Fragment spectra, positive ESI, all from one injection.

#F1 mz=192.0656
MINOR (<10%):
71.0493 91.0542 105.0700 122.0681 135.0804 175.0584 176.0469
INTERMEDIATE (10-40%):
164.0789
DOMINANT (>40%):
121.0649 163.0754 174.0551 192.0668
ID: The ion is C10H10NO3+. It comes off at 69 s.

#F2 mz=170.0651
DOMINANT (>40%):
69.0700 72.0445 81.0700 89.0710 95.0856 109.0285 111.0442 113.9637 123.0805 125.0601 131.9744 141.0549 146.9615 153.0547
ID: Low-mass fragments fit 123.0805 C8H11O+, 95.0856 C7H11+, 81.0700 C6H9+, 72.0445 C3H6NO+, 69.0700 C5H9+. It comes off at 71 s.

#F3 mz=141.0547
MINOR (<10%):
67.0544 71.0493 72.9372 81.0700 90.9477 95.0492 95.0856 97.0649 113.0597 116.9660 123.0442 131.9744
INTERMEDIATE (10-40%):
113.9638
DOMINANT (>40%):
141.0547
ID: Best ion formula, uncertain: C7H9O3+. It comes off at 71 s.

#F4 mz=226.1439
MINOR (<10%):
163.0754 [C10H11O2+ loss of C2H9NO] 182.0896 195.0990
INTERMEDIATE (10-40%):
151.0728 165.0885
DOMINANT (>40%):
181.0860 [C10H13O3+ loss of C2H7N]
ID: Best ion formula, uncertain: C12H20NO3+. Confidence 0.71. It comes off at 71 s.

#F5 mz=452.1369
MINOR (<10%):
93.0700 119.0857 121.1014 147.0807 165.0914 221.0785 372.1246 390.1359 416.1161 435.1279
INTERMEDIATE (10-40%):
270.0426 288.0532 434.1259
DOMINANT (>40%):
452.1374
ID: Losses from the precursor: H2O to 434.1259, 2 H2O to 416.1161. Low-mass fragments fit 165.0914 C10H13O2+, 121.1014 C9H13+, 119.0857 C9H11+, 93.0700 C7H9+. Ranked ion formulas (unconfirmed): C28H19N3NaO2+ 0.11. It comes off at 72 s.

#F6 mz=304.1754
MINOR (<10%):
69.0337 114.0631 118.0651 158.0600 [C10H8NO+ loss of C4H18O5] 163.0867 274.0223 287.0168
INTERMEDIATE (10-40%):
275.0178
DOMINANT (>40%):
113.0598 [C6H9O2+ (piece *CCOC(=O)C(=C)C)]
ID: Likely C=C(C)C(=O)OCCOCCOCCOC(=O)C(=C)C (C14H22O6, [M+NH4]+). Class: Carboxylic acids and derivatives. Confidence 0.72. It comes off at 73 s.
Structure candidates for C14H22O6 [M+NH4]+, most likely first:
C=C(C)C(=O)OCCOCCOCCOC(=O)C(=C)C 72%
none of these 28%

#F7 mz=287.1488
MINOR (<10%):
69.0337 [C4H5O+] 114.0630 130.0650 131.0492 138.0549 158.0598 245.0763 263.0871
DOMINANT (>40%):
113.0598 [C6H9O2+ loss of C8H14O4]
ID: Tentatively C=C(C)C(=O)OCCOCCOCCOC(=O)C(=C)C (C14H22O6, [M+H]+). Confidence 0.68. It comes off at 73 s.
Structure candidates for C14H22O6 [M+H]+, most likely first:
C=C(C)C(=O)OCCOCCOCCOC(=O)C(=C)C 68%
none of these 32%

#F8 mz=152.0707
MINOR (<10%):
67.0544 [C5H7+ loss of C3H3NO2] 79.0543 [C6H7+ loss of C2H3NO2] 83.0492 [C5H7O+ loss of C3H3NO] 93.0699 [C7H9+ loss of CHNO2] 107.0492 111.0634 111.0804 125.0598 [C7H9O2+ loss of HCN] 135.0804
INTERMEDIATE (10-40%):
107.0856 111.0441 [C6H7O2+ loss of C2H3N] 125.0234 152.0704 [precursor]
DOMINANT (>40%):
110.0601 [C6H8NO+ loss of C2H2O]
ID: Tentatively Acetaminophen, CC(=O)Nc1ccc(O)cc1 (C8H9NO2, [M+H]+). Confidence 0.51. It comes off at 74 s.
Structure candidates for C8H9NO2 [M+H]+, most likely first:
Acetaminophen, CC(=O)Nc1ccc(O)cc1 51%
3-Acetamidophenol, CC(=O)Nc1cccc(O)c1 13%
N-(6-oxocyclohexa-1,4-dien-1-yl)acetamide, CC(=O)NC1=CCC=CC1=O 3%
none of these 33%

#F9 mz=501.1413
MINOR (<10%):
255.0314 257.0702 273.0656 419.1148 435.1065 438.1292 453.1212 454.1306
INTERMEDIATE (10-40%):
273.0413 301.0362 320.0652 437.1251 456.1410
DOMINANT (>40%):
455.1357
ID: Losses from the precursor: CH2O2 to 455.1357, CH2O2 + H2O to 437.1251. It comes off at 76 s.

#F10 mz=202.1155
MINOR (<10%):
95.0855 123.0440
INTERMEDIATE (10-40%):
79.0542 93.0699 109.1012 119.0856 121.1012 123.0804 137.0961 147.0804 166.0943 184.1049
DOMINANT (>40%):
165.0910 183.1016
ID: C10H17O4+; most likely C10H16O4 as [M+H]+. No structure assigned. What was isolated is the M+1 isotope of that ion. Confidence 0.86. It comes off at 79 s.

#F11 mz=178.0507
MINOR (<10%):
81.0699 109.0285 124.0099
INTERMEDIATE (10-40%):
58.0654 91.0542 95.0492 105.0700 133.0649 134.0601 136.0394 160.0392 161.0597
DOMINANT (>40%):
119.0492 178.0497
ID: Losses from the precursor: H2O to 160.0392, C2H2O to 136.0394, CO2 to 134.0601. Low-mass fragments fit 109.0285 C6H5O2+, 95.0492 C6H7O+, 91.0542 C7H7+. Possible markers: 91.0542 (benzyl or tropylium). It comes off at 79 s.

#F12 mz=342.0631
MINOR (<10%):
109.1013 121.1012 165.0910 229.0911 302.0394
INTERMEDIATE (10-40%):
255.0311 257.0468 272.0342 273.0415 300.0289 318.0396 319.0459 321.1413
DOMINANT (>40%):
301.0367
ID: Likely iron adduct ion: FeC13H20NO6+. Confidence 0.64. It comes off at 80 s.

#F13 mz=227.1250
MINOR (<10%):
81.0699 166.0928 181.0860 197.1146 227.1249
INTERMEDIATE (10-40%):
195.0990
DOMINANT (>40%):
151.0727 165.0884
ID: Losses from the precursor: CH4O to 195.0990. Ranked ion formulas (unconfirmed): C10H20NaO4+ 0.11. It comes off at 80 s.

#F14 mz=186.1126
INTERMEDIATE (10-40%):
67.0544 [C5H7+ loss of C4H9NO3] 79.0543 [C6H7+ loss of C3H9NO3] 83.0491 [C5H7O+ loss of C4H9NO2] 93.0700 [C7H9+ loss of C2H7NO3] 121.1012 123.0805 [C8H11O+ loss of CH5NO2] 123.1168 125.0597 [C7H9O2+ loss of C2H7NO] 167.1074
DOMINANT (>40%):
57.0702 [C4H9+ loss of C5H7NO3] 81.0699 [C6H9+ loss of C3H7NO3] 85.0285 [C4H5O2+ loss of C5H11NO] 102.0550 [C4H8NO2+ loss of C5H8O] 102.0914 [C5H12NO+ loss of C4H4O2]
ID: C9H16NO3+; most likely C9H15NO3 as [M+H]+. No structure assigned. Confidence 0.82. It comes off at 80 s.
Structure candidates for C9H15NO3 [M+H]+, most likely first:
CC(=O)CC(=O)NC(=O)CC(C)C (in silico) 7%
2-methyl-N-(3-oxobutanoyl)butanamide, CCC(C)C(=O)NC(=O)CC(C)=O 6%
N-(3-oxobutanoyl)pentanamide, CCCCC(=O)NC(=O)CC(C)=O 4%
none of these 83%

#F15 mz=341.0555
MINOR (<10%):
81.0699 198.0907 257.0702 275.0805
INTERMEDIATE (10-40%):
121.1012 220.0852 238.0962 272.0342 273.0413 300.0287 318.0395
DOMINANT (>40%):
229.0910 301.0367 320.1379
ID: Likely calcium adduct ion: CaC14H16NO5Na+. Confidence 0.51. It comes off at 82 s.

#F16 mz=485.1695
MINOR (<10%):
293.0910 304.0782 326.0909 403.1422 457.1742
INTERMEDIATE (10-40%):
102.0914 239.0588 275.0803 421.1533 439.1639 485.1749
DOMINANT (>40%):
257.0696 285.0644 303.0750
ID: Losses from the precursor: CH2O2 to 439.1639, CH2O2 + H2O to 421.1533. Low-mass fragments fit 102.0914 C5H12NO+. Ranked ion formulas (unconfirmed): C20H29N4O8S+ 0.10. It comes off at 82 s.

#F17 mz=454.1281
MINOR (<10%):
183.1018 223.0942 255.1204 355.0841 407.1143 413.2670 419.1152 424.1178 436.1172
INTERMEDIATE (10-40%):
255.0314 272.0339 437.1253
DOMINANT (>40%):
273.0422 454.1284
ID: Losses from the precursor: H2O to 436.1172, CH2O to 424.1178. Ranked ion formulas (unconfirmed): C19H24N3O8S+ 0.86. Top candidate: [M+H]+ of C19H23N3O8S. If C19H24N3O8S+: fragments: 436.1172 C19H22N3O7S+, 424.1178 C18H22N3O7S+, 355.0841 C16H19O7S+, 255.1204 C17H19S+, 255.0314 C11H11O5S+, 183.1018 C10H15O3+. It comes off at 83 s.

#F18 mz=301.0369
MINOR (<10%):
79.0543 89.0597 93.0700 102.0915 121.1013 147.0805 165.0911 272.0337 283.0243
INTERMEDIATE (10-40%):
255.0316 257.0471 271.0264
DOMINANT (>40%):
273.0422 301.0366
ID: Losses from the precursor: CO to 273.0422, CH2O to 271.0264, CO2 to 257.0471, CH2O2 to 255.0316. Low-mass fragments fit 165.0911 C10H13O2+, 93.0700 C7H9+, 89.0597 C4H9O2+, 79.0543 C6H7+. It comes off at 84 s.

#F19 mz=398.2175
MINOR (<10%):
93.0699 153.0911 [C9H13O2+] 181.0861 [C10H13O3+] 198.9982 199.1161
INTERMEDIATE (10-40%):
165.0911 [C10H13O2+] 183.1017 [C10H15O3+] 201.1123 [C10H17O4+ loss of C10H15NO3]
DOMINANT (>40%):
198.1127 [C10H16NO3+]
ID: Best ion formula, uncertain: C20H32NO7+. Confidence 0.51. It comes off at 84 s.

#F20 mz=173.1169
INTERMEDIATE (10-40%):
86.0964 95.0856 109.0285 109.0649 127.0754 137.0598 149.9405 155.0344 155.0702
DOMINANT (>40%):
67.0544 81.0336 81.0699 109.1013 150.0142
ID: Losses from the precursor: C2H6O to 127.0754, CH2O2 + H2O to 109.1013. Low-mass fragments fit 127.0754 C7H11O2+, 109.1013 C8H13+, 95.0856 C7H11+, 81.0699 C6H9+, 67.0544 C5H7+. It comes off at 85 s.

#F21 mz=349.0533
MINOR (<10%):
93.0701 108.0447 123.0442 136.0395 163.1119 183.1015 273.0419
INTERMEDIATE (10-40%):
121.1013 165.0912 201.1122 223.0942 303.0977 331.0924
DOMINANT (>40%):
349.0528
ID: Best ion formula, uncertain: C14H14NaO9+. This ion alone may not settle the call. It comes off at 86 s.

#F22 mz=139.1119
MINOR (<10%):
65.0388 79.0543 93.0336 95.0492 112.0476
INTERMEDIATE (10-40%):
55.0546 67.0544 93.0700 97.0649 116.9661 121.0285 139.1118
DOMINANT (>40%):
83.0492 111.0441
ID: The ion is C9H15O+. It comes off at 86 s.

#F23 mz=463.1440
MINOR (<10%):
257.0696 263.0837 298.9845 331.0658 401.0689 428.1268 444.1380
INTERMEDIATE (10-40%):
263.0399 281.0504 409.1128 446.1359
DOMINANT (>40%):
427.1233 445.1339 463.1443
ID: Losses from the precursor: H2O to 445.1339, 2 H2O to 427.1233, 3 H2O to 409.1128. It comes off at 89 s.

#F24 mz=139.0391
MINOR (<10%):
55.0546 [C4H7+ loss of C3O3] 65.0388 [C5H5+ loss of C2H2O3] 67.0544 [C5H7+ loss of C2O3] 79.0543 93.0336 [C6H5O+ loss of CH2O2] 93.0700 112.0476 120.0445
INTERMEDIATE (10-40%):
97.0649 116.9662 121.0286 [C7H5O2+ loss of H2O]
DOMINANT (>40%):
83.0492 [C5H7O+ loss of C2O2] 111.0442 [C6H7O2+ loss of CO] 139.0392 [precursor]
ID: C7H7O3+; most likely C7H6O3 as [M+H]+. No structure assigned. Confidence 0.89. It comes off at 89 s.
Structure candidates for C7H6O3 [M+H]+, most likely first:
COC1=CC(=O)C=CC1=O 6%
4-methoxycyclohexa-3,5-diene-1,2-dione, COC1=CC(=O)C(=O)C=C1 6%
3-methoxy-[1,2]benzoquinone, COC1=CC=CC(=O)C1=O 6%
2-hydroxy-5-methylcyclohexa-2,5-diene-1,4-dione, CC1=CC(=O)C(O)=CC1=O 5%
4-(hydroxymethyl)cyclohexa-3,5-diene-1,2-dione, O=C1C=CC(CO)=CC1=O 4%
none of these 73%

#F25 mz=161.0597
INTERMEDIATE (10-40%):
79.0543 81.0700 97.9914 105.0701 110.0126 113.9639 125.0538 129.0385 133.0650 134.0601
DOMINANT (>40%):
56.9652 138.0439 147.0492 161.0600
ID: Best ion formula, uncertain: C10H9O2+. Much of the strong signal is not assigned to this ion. It comes off at 89 s.

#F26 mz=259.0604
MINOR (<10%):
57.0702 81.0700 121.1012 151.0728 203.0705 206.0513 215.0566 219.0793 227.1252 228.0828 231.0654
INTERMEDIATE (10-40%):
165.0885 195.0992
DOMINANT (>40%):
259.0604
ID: The ion is C14H11O5+. This scan alone may not settle the call. It comes off at 90 s.

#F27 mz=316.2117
MINOR (<10%):
62.0603 [C2H8NO+] 81.0700 [C6H9+] 149.0599 [C9H9O2+ loss of C7H21NO3] 159.0654 [C7H11O4+ loss of C9H19NO] 176.0919 [C7H14NO4+ loss of C9H16O] 271.0759 287.0347 299.0353
INTERMEDIATE (10-40%):
116.1070 [C6H14NO+] 123.1169 [C9H15+ loss of C7H15NO5] 216.1232 [C10H18NO4+ loss of C6H12O] 289.0866
DOMINANT (>40%):
102.0915 [C5H12NO+] 316.2119 [precursor]
ID: Tentatively COC(=O)CCC(=O)OCCN1C(C)(C)CC(O)CC1(C)C or a related isomer (C16H29NO5, [M+H]+). Confidence 0.52. It comes off at 91 s.
Structure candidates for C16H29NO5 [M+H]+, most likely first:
COC(=O)CCC(=O)OCCN1C(C)(C)CC(O)CC1(C)C 16%
C=C(CC(=O)OC)OOCCN1C(C)(C)CC(O)CC1(C)C 6%
COC(=O)CCC(=O)OCCN1C(C)(C)CCC(O)C1(C)C 5%
COC(=O)CCC(=O)OC1CC(C)(C)N(CCO)C(C)(C)C1 (in silico) 3%
none of these 70%

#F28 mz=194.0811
INTERMEDIATE (10-40%):
81.0336 [C5H5O+ loss of C5H7NO2] 81.0700 [C6H9+ loss of C4H3NO3] 109.0285 [C6H5O2+ loss of C4H7NO] 109.0649 [C7H9O+ loss of C3H3NO2] 122.0965 [C8H12N+ loss of C2O3] 136.0394 [C7H6NO2+ loss of C3H6O] 150.0914 [C9H12NO+ loss of CO2] 151.0755 [C9H11O2+ loss of HNCO] 154.0500 [C7H8NO3+ loss of C3H4] 155.0340 178.0498 [C9H8NO3+ loss of CH4] 179.0704
DOMINANT (>40%):
137.0598 [C8H9O2+ loss of C2H3NO] 178.0863
ID: The ion is C10H12NO3+. Confidence 0.96. It comes off at 92 s.

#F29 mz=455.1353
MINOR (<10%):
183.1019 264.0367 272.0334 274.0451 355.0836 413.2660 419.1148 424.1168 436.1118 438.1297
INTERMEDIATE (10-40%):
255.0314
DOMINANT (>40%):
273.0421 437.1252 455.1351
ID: Losses from the precursor: H2O to 437.1252, 2 H2O to 419.1148. It comes off at 93 s.

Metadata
Source: Alternaria
Mass spectrometer: Q Exactive
Sample metadata: time: 3 weeks; extract: ethyl acetate; material: fungal culture extract; method: C18 reverse phase, positive ESI, Q Exactive
Data set: Chemical and Genetic Fungal Diversity
